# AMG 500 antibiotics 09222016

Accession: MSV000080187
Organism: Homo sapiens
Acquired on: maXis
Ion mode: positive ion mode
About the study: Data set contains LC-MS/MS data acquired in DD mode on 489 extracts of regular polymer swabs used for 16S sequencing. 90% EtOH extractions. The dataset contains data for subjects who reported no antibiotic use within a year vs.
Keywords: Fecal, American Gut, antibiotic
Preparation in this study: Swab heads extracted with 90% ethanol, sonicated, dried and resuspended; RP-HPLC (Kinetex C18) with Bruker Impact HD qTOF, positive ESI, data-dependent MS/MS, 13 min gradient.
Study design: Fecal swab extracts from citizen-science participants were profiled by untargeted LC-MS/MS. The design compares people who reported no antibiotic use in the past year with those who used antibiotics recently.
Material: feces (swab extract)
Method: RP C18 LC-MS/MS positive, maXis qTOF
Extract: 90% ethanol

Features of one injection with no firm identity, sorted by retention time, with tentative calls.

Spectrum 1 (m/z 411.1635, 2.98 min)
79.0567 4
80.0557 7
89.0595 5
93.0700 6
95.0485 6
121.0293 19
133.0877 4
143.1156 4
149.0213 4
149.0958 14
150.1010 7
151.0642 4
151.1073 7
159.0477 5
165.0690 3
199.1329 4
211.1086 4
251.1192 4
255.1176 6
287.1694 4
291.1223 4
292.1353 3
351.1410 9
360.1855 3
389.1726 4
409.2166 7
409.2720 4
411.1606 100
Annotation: Best ion formula, uncertain: C18H28NaO9+. A better scan would help confirm this.

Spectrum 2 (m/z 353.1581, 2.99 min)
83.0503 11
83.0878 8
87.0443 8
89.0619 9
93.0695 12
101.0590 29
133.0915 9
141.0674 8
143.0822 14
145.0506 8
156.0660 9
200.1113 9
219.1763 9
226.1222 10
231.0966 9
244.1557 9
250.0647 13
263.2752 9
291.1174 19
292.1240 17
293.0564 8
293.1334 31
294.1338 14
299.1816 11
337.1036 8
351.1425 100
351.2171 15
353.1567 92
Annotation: Best ion formula, uncertain: C16H26NaO7+. A better scan would help confirm this.

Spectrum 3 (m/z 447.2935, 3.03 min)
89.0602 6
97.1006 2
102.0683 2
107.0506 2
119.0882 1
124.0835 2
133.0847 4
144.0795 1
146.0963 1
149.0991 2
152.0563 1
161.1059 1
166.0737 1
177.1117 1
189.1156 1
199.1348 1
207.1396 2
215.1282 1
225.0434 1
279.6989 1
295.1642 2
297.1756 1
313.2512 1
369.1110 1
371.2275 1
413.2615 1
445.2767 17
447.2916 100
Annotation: Best ion formula, uncertain: C21H44NaO8+. This ion alone may not settle the call.

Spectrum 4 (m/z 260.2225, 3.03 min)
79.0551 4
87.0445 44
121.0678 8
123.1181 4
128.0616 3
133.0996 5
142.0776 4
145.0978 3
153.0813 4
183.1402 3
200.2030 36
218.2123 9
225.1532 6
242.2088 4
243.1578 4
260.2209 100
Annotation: Best ion formula, uncertain: C14H30NO3+. A better scan would help confirm this.

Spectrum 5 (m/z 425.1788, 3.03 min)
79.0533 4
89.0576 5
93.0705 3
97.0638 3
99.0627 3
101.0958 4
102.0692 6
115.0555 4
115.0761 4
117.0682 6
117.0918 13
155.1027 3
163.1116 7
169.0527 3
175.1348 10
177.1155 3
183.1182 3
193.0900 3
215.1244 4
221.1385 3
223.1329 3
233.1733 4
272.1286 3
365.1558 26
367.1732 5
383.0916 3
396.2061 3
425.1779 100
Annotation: Best ion formula, uncertain: C19H30NaO9+. A better scan would help confirm this. Estimated probability 0.69.
Peaks: 79.0533 C6H7+ | 93.0705 C7H9+ | 101.0958 C6H13O+ | 115.0555 C9H7+ | 115.0761 C6H11O2+ | 117.0918 C6H13O2+ | 163.1116 C11H15O+ | 183.1182 C14H15+ | 215.1244 C9H20NaO4+ | 221.1385 C10H21O5+ | 223.1329 C13H19O3+ | 365.1558 C17H26NaO7+ (C2H4O2 lost) | 425.1779 precursor

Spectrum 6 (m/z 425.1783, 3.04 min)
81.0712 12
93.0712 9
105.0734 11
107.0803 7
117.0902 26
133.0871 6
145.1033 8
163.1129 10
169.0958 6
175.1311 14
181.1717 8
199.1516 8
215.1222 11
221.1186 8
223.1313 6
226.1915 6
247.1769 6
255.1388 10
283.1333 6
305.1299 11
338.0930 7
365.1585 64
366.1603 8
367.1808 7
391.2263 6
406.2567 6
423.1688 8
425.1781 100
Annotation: Best ion formula, uncertain: C19H30NaO9+. A better scan would help confirm this.

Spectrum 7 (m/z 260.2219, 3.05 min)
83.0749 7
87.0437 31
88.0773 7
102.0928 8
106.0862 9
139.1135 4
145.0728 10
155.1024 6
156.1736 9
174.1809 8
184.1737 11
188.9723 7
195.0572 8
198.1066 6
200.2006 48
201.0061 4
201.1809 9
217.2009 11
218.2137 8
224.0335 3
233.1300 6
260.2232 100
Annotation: Best ion formula, uncertain: C14H30NO3+.

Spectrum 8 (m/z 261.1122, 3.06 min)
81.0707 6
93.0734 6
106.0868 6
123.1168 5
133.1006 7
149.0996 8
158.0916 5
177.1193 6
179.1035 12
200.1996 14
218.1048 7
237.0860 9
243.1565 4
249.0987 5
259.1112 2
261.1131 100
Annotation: Best ion formula, uncertain: C15H17O4+. A better scan would help confirm this.
